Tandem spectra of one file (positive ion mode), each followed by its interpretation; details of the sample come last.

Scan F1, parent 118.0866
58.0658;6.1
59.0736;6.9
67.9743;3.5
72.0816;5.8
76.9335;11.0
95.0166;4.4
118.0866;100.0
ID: The ion is C5H12NO2+. Retention 0.4 min.

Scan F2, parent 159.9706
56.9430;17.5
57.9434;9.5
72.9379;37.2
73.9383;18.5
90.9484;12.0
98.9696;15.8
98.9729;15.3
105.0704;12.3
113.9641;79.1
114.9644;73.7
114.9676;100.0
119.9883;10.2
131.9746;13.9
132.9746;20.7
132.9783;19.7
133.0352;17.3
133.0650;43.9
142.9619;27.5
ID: Reads as inorganic or metal-containing ion. Retention 0.5 min.

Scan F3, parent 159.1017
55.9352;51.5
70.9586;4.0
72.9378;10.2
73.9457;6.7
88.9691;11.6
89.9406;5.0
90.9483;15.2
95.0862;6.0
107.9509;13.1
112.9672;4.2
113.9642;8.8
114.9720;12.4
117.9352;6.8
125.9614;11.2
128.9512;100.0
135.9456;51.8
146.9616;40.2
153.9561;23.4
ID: Reads as inorganic or metal-containing ion. Retention 0.9 min.

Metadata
Sample origin: Gossypium
Instrument: Q Exactive
Preparation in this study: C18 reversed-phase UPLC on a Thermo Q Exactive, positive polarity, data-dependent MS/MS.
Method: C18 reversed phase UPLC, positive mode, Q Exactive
Material: cotton leaves
Study: Massive Cotton pos gutcontent faeces
